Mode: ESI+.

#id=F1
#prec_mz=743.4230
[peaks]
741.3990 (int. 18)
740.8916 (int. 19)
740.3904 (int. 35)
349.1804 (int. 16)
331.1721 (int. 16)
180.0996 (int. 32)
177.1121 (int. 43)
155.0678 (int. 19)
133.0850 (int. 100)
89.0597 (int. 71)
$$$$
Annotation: Small ions: 89.0597 C4H9O2+. Retention time: 274 s.

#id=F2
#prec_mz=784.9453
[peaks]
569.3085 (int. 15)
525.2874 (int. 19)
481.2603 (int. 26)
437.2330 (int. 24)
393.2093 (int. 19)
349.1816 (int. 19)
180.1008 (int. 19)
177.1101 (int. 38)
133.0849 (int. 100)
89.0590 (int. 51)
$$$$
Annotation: Small ions: 89.0590 C4H9O2+. Retention time: 275 s.

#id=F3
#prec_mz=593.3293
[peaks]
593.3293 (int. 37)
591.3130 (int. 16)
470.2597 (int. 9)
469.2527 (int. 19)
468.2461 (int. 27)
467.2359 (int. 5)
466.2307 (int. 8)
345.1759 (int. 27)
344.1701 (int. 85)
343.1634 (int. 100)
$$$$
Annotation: Ion C33H45N4O6+, likely [M+H]+ of C33H44N4O6; structure open. Likely class: Tetrapyrroles and derivatives. Retention time: 276 s.
Possible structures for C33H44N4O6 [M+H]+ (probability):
  CCC1=C(C)C(=O)NC1CC1=NC(=Cc2[nH]c(CC3NC(=O)C(CC)C3C)c(C)c2CCC(=O)O)C(CCC(=O)O)=C1C (in silico) (12%)
  CCC=C(C)C(Cc1[nH]c(C=C2N=C(CC3NC(=O)C(C)=C3CC)C(C)=C2CCC(=O)O)c(CCC(=O)O)c1C)NC=O (4%)
  something else (84%)
Peak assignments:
  343.1634 C19H23N2O4+
  344.1701 C14H24N4O6+•
  593.3293 C33H45N4O6+ (precursor)

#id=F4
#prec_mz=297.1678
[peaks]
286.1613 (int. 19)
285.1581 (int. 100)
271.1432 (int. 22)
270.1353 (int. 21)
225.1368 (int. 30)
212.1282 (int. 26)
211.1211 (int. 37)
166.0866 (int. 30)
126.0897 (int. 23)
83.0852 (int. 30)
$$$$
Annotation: Small ions: 83.0852 C6H11+. Retention time: 279 s.

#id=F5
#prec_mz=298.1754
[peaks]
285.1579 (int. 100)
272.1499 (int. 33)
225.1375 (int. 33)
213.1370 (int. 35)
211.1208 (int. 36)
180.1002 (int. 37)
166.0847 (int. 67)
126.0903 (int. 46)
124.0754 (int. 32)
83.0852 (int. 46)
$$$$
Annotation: Small ions: 124.0754 C7H10NO+, 83.0852 C6H11+. Retention time: 280 s.

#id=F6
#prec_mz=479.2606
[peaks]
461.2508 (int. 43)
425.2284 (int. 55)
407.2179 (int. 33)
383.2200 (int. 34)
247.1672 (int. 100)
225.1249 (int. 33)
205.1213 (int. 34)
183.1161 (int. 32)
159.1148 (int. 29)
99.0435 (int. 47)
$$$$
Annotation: Ion formula probably C24H40NaO8+. This ion alone may not settle the call. Retention time: 282 s.
Peak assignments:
  99.0435 C5H7O2+
  183.1161 C14H15+
  205.1213 C13H17O2+
  225.1249 C14H18NaO+
  247.1672 C14H24NaO2+
  461.2508 C24H38NaO7+ loss of H2O

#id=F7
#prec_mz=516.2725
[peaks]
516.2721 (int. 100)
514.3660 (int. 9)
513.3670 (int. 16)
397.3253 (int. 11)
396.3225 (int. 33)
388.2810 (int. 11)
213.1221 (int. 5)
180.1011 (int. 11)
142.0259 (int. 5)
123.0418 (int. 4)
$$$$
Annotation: Ion formula probably C27H43NNaO5S+. This ion alone may not settle the call. Retention time: 283 s.
Peak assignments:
  142.0259 C7H5NNaO+
  180.1011 C10H14NO2+
  388.2810 C22H39NNaO3+ loss of C5H4O2S
  396.3225 C25H43NNaO+ loss of C2O4S
  516.2721 C27H43NNaO5S+ (precursor)

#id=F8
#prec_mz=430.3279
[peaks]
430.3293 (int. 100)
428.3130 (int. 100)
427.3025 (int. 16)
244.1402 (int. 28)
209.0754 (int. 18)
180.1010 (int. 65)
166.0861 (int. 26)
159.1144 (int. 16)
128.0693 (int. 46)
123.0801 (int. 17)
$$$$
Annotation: Not annotated. Retention time: 286 s.

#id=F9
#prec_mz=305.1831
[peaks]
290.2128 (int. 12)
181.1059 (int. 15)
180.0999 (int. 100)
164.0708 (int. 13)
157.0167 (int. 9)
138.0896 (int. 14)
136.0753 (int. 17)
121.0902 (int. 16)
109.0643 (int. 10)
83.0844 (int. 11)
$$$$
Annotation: Ion formula probably C15H26N2NaO3+. Retention time: 288 s.
Peak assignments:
  83.0844 C6H11+
  109.0643 C7H9O+ loss of C8H17N2NaO2
  136.0753 C8H10NO+ loss of C7H16NNaO2
  138.0896 C6H13NNaO+ loss of C9H13NO2
  164.0708 C9H10NO2+ loss of C6H16NNaO
  180.0999 C8H15NNaO2+ loss of C7H11NO

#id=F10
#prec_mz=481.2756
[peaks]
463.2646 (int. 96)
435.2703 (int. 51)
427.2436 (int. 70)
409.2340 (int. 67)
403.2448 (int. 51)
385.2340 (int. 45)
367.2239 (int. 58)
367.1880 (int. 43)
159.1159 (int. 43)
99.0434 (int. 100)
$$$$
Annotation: Losses from the precursor: H2O to 463.2646, CH2O2 to 435.2703, 3 H2O to 427.2436. Retention time: 289 s.

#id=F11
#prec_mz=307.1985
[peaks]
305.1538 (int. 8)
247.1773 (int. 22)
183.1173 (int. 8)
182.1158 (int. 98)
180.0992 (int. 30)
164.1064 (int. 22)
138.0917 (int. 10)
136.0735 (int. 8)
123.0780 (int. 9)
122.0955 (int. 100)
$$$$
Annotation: Losses from the precursor: C2H4O2 to 247.1773. Small ions: 138.0917 C8H12NO+. Retention time: 293 s.

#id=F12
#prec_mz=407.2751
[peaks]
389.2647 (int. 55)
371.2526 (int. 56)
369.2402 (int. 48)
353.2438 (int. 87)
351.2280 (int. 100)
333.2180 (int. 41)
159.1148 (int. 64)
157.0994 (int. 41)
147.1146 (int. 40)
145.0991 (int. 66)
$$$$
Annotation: Losses from the precursor: H2O to 389.2647, 3 H2O to 353.2438. Retention time: 304 s.

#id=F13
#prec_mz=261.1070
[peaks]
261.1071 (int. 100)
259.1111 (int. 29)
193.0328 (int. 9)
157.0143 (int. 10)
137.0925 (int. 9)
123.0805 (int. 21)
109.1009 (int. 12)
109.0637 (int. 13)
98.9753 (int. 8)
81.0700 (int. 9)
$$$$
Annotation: Small ions: 109.1009 C8H13+, 81.0700 C6H9+. Retention time: 305 s.

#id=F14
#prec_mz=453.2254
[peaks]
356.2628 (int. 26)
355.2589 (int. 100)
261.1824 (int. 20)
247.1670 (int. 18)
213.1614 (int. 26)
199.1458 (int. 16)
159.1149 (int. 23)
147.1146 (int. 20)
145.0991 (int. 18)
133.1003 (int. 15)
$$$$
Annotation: No confident match or formula. Retention time: 309 s.

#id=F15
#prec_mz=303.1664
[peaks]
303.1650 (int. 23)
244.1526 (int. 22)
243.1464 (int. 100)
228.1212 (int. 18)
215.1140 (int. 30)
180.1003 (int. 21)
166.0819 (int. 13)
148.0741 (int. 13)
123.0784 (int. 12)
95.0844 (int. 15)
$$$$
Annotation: Losses from the precursor: C2H4O2 to 243.1464. Tentative formulas, best first: C12H23N4O5+ 0.09. Retention time: 319 s.

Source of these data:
Species: Homo sapiens
Mass spectrometer: maXis
Run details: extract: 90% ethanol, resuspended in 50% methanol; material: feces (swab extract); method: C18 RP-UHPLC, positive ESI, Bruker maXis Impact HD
Dataset: feeding study
Accession: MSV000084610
